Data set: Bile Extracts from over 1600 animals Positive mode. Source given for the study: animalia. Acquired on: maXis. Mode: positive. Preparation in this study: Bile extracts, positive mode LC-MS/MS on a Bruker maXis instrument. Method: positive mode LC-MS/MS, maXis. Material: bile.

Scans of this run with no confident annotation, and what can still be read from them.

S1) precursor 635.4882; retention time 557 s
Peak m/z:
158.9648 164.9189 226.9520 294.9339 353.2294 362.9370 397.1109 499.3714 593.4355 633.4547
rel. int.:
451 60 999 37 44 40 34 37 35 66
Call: Best ion formula, uncertain: C36H68NaO7+. This scan alone may not settle the call. Some main peaks are unassigned, so the spectrum may be mixed.

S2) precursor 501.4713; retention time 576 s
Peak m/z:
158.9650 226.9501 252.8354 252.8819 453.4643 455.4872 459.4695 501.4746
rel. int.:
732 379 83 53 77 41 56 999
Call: Best ion formula, uncertain: C31H62N2NaO+. Another ion of the same compound would help confirm this.

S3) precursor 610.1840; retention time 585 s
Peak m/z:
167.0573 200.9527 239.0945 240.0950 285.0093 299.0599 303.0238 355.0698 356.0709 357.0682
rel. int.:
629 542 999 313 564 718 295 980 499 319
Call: Reads as siloxane background ion. (p = 0.95)

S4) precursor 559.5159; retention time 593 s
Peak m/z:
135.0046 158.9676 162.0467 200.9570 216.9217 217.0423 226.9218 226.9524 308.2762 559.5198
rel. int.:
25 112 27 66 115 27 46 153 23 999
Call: Reads as inorganic or metal-containing ion. (p = 0.80)

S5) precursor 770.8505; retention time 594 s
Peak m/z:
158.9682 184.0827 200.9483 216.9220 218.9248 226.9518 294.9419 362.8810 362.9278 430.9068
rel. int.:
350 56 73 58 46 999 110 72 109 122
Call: Reads as salt cluster ion (C11H7O18F6Na10+). (p = 0.90)

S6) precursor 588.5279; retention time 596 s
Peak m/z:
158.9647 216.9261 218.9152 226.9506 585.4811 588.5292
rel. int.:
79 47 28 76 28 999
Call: The ion is C36H71NNaO3+. Another ion of the same compound would help confirm this.

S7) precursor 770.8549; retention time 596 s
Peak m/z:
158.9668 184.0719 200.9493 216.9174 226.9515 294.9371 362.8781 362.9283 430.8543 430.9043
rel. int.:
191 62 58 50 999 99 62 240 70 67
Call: Reads as salt cluster ion (C11H7O18F6Na10+). (p = 0.90)

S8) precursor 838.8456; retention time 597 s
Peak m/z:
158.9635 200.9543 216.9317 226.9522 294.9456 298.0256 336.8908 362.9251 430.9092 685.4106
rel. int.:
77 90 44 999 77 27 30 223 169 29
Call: Reads as salt cluster ion (C12H8O20F6Na11+). (p = 0.89)
